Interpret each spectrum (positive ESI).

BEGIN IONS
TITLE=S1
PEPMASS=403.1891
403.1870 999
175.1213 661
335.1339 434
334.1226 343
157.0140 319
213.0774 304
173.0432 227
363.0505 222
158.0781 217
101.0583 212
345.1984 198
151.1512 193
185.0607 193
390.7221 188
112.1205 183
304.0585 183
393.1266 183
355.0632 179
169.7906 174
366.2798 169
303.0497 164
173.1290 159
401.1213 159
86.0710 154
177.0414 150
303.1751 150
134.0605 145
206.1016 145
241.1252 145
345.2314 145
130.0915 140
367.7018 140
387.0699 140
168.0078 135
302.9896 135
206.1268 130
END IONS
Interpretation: Tentative composition C24H28NaO4+. A better scan would help confirm this. Some main peaks are unassigned, so the spectrum may be mixed. Retention time: 8.6 min.

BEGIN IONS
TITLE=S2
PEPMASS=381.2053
379.2611 999
313.1418 458 C19H21O4+ loss of C5H8
217.1209 314 C14H17O2+ loss of C10H12O2
257.0797 182 C15H13O4+ loss of C9H16
271.0958 141 C16H15O4+ loss of C8H14
381.2099 108
314.1507 78
371.1055 76
379.1767 71
218.1215 49
258.0842 43
271.1367 36
226.0161 33
254.1628 32
201.0540 31
259.0978 30
276.0789 30
379.0761 30
188.0506 30
216.0354 28
255.0883 28
137.1360 28
215.0324 28
283.0883 27
130.0773 25
285.1266 25
316.1582 25
135.1172 25
181.0818 25
205.1232 24
215.0638 24
267.1679 24
247.0922 22
271.0547 22
299.1355 22
378.2524 22
END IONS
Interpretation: Ion formula C24H29O4+; adduct and structure open. A better scan would help confirm this. Confidence 0.93. Retention time: 8.6 min.

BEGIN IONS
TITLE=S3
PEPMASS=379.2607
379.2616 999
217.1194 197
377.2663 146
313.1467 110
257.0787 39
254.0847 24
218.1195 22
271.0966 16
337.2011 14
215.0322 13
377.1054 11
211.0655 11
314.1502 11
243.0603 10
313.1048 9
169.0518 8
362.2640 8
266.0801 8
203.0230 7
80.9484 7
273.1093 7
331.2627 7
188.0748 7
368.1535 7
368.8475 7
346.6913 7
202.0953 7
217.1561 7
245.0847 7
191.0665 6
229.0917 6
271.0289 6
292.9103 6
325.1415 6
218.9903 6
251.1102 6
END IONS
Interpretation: Ion formula C24H36NaO2+; adduct and structure open. Another ion of the same compound would help confirm this. Retention time: 8.6 min.

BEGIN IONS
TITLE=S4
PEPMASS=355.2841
263.2377 999
337.2729 669 C21H37O3+ loss of H2O
245.2258 554 C18H29+ loss of C3H10O4
123.1162 426 C9H15+
95.0864 416
264.2399 303
109.1014 292 C8H13+
165.1267 264 C11H17O+ loss of C10H22O3
147.1184 255
121.1016 252 C9H13+
149.1318 207 C11H17+
83.0841 195
163.1484 193 C12H19+ loss of C9H20O4
93.0696 178 C7H9+
173.1309 176 C13H17+ loss of C8H22O4
151.1109 170 C10H15O+
175.1476 170 C13H19+ loss of C8H20O4
338.2747 159
179.1410 147
161.1308 138
85.0643 136 C5H9O+
81.0697 131 C6H9+
151.1461 120
113.0976 96
133.0990 96
97.0996 94
119.0856 90 C9H11+
265.2489 88
91.0532 75 C7H7+
213.1603 75
85.1010 71 C6H13+
117.0693 70 C9H9+
148.1208 65
137.1320 64 C10H17+
157.1023 63
174.1373 63
END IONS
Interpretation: Ion formula C21H39O4+; adduct and structure open. Likely class: Fatty Acyls. Confidence 1.00. Retention time: 8.6 min.

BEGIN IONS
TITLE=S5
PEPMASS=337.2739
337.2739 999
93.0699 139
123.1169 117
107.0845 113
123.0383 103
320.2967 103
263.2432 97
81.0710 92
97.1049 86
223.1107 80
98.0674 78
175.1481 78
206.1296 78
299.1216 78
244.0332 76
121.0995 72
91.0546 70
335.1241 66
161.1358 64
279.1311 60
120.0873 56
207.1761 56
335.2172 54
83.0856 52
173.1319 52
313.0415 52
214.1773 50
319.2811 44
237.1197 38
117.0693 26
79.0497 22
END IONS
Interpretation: Ion formula C21H37O3+; adduct and structure open. Retention time: 8.7 min.

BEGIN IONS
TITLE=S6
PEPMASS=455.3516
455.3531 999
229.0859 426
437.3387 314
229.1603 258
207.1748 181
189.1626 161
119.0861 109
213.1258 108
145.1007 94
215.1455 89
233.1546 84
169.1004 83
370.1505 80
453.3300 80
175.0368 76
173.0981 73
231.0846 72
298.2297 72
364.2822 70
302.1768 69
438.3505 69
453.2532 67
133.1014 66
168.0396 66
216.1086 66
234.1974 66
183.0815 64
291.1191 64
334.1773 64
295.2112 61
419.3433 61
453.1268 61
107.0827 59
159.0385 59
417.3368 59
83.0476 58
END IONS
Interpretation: Ion formula C30H47O3+; adduct and structure open. Retention time: 8.7 min.

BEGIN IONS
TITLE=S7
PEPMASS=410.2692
410.2693 999 C26H36NO3+ precursor
121.0287 620 C7H5O2+
180.0653 294 C9H10NO3+
122.0321 80
164.0691 60 C9H10NO2+
86.0218 56
248.1270 56 C14H18NO3+ loss of C12H18
342.2072 53
343.2184 36
249.1352 34
107.0487 26 C7H7O+
182.0608 23
79.0525 19
121.0030 19
222.1968 18
152.1039 17
189.0933 16
147.0464 15
177.1367 15
340.2589 15
395.2050 14
121.1010 13
378.2728 13
152.0807 13
119.0450 12
159.1139 12
END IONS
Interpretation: Tentative composition C26H36NO3+. A better scan would help confirm this. Confidence 0.79. Retention time: 8.7 min.

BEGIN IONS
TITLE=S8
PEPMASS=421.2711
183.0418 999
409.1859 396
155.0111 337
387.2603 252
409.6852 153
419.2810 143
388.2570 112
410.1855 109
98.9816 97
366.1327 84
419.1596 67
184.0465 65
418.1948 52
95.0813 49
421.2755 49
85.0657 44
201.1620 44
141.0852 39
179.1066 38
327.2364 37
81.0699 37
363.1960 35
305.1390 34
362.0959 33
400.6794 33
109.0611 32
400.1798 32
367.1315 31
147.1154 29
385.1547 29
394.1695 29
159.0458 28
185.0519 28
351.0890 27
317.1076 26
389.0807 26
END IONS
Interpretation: Tentative composition C21H42O6P+. A better scan would help confirm this. Retention time: 8.8 min.

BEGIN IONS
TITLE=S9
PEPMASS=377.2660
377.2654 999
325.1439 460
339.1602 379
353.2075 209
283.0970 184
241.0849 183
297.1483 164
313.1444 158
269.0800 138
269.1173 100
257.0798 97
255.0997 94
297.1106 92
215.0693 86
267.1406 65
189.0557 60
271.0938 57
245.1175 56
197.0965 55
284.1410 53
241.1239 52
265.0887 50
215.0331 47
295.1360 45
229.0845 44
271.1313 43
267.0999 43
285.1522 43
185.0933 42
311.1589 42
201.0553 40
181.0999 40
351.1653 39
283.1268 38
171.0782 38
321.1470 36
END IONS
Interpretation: Ion formula C21H38NaO4+; adduct and structure open. Another ion of the same compound would help confirm this. Some main peaks are unassigned, so the spectrum may be mixed. Retention time: 8.8 min.

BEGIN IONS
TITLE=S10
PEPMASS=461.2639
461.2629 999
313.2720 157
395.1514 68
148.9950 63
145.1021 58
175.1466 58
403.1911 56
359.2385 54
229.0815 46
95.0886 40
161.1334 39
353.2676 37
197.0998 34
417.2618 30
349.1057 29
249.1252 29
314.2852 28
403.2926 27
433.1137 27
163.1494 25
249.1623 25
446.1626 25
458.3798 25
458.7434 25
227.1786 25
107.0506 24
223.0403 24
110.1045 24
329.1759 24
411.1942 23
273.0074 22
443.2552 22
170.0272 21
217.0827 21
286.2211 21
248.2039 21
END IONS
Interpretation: Tentative composition C21H43NaO7P+. A better scan would help confirm this. Retention time: 8.8 min.

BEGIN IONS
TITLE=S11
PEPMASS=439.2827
313.2742 999 C19H37O3+ loss of C2H7O4P
183.0427 823
314.2786 198
155.0097 189 C3H8O5P+
421.2712 146 C21H42O6P+ loss of H2O
201.0543 134
127.0159 116 C2H8O4P+
98.9832 94 H4O4P+
317.1801 85
422.2798 54
124.0478 43
437.2168 43
95.0842 41 C7H11+
123.1171 34
83.0842 31
239.2381 30
85.1003 29
109.0992 27
93.0693 26
172.1210 26
125.1322 25
335.1960 24
279.2175 23
437.2554 23
336.1994 21
223.0935 20
END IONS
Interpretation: [M+H]+ of C21H43O7P; a weak lead is CCCCCCCCCCCCCCCC(=O)OCC(O)COP(=O)(O)OCC or something close to it. Likely class: Glycerophospholipids. Confidence 0.66. Retention time: 8.8 min.
Ranked candidates for C21H43O7P [M+H]+: CCCCCCCCCCCCCCCC(=O)OCC(O)COP(=O)(O)OCC (0.66); CCCCCCCCCCCCCCCC(=O)OCC(O)COP(=O)(OC)OC (0.07); other (0.27)

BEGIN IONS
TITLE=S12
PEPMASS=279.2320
279.2325 999 C18H31O2+ precursor
95.0857 370 C7H11+ loss of C11H20O2
81.0691 296 C6H9+ loss of C12H22O2
109.1004 280 C8H13+ loss of C10H18O2
123.1176 274
137.1333 148
261.2202 90 C18H29O+ loss of H2O
223.1701 70
195.1367 66 C12H19O2+ loss of C6H12
173.1350 58
135.1175 52
209.1558 50
121.1011 46 C9H13+ loss of C9H18O2
110.1041 45
124.1192 42
243.2103 38 C18H27+ loss of 2 H2O
83.0811 35
262.2251 33
191.1420 31 C13H19O+ loss of C5H12O
197.1515 31
82.0740 31
187.1474 31
210.1595 31
123.0773 27
177.1630 27 C13H21+ loss of C5H10O2
131.0879 27
137.0970 27
183.1414 25
179.1437 25
147.1159 24 C11H15+ loss of C7H16O2
237.1832 24 C15H25O2+ loss of C3H6
263.2306 24
97.0652 22 C6H9O+ loss of C12H22O
97.0998 21
149.1373 21
159.1188 21
END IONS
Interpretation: C18H31O2+; most likely C18H30O2 as [M+H]+. No structure assigned. A better scan would help confirm this. Confidence 0.72. Retention time: 8.9 min.

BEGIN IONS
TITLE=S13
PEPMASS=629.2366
553.2198 999
629.2371 767 C35H34N4NaO6+ precursor
554.2236 564
403.1895 243
555.2176 141
525.2228 133
608.2623 102
404.2138 101
406.1461 100
259.1030 96 C9H15N4O5+
119.0863 93
193.1226 83 C12H17O2+
607.2529 81
609.2540 81
475.2249 79
431.2392 77
371.2457 74
506.1739 71
240.1644 68
159.1107 64
424.1843 63
158.0730 61
353.0129 60
373.2661 59
507.6809 59
604.2539 59
197.1223 57
218.1593 57
448.2059 57
514.2881 57
627.3667 57
249.0396 56
293.2114 55
597.2274 55
145.0473 53
173.1003 53 C4H14N4NaO2+
END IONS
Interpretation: Tentative composition C35H34N4NaO6+. Confidence 0.57. Retention time: 8.9 min.

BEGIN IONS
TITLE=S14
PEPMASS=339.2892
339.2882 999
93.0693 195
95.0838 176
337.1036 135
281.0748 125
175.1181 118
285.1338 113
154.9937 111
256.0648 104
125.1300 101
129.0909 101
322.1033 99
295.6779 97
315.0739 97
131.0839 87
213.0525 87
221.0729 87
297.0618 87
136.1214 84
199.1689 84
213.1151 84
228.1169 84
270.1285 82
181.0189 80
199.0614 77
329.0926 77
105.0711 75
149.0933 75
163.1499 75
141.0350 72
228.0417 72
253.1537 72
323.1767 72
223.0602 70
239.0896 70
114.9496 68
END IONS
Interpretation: Tentative composition C21H39O3+. Retention time: 8.9 min.

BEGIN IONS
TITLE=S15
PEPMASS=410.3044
410.3038 999 C27H40NO2+ precursor
152.1071 497 C9H14NO+
121.0650 285 C8H9O+
135.1188 85
95.0873 70
248.1560 59 C19H20+•
208.1037 57
259.2051 56 C18H27O+ loss of C9H13NO
156.1429 53
358.1467 53
255.0672 52
269.1198 50
163.1485 49 C12H19+
103.0546 47 C8H7+
216.0070 47
148.0849 46
185.1302 46
183.1371 45 C11H19O2+
212.0727 45
222.0352 45
304.2254 43 C19H30NO2+ loss of C8H10
120.0488 42
199.1507 42
366.0585 42
125.0581 41
247.1149 41
314.2135 41
317.2046 41
368.1726 41
121.1006 40 C9H13+
211.0843 40
311.1356 40
394.1955 40
202.1389 39
178.0438 38
191.1457 37
END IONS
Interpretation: Tentative composition C27H40NO2+. Confidence 0.85. Retention time: 8.9 min.

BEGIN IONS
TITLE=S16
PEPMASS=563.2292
563.2297 999 C33H31N4O5+ precursor
517.2217 518 C32H29N4O3+ loss of CH2O2
535.2361 511
490.1993 206 C32H28NO4+ loss of CH3N3O
447.1777 127 C25H25N3O5+•
518.2321 124 C32H30N4O3+•
391.1925 108 C28H25NO+•
536.2390 105
475.1776 89 C31H25NO4+•
491.1982 86
459.1789 83 C29H23N4O2+ loss of C4H8O3
550.2533 70
462.2103 60
419.1905 59
435.2246 59
489.2149 56 C32H29N2O3+ loss of CH2N2O2
378.1802 54 C22H24N3O3+ loss of C11H7NO2
447.2160 52
377.1778 48
392.1901 46
449.2397 46
492.2555 45
362.1469 42
431.1832 42
503.1989 41
476.1779 40
389.1683 38
474.2110 36
405.2074 36
375.1581 35
458.1613 34
463.2086 34
504.2120 33
407.2169 33
461.1982 33
183.0932 32
END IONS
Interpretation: Tentative composition C33H31N4O5+. A better scan would help confirm this. Confidence 0.81. Retention time: 9.0 min.

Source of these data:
Source: Citrus sinensis
MS platform: maXis 4G
Preparation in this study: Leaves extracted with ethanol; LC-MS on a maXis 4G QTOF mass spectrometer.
This injection: extract: ethanol; method: maXis 4G LC-MS; material: leaf
Dataset: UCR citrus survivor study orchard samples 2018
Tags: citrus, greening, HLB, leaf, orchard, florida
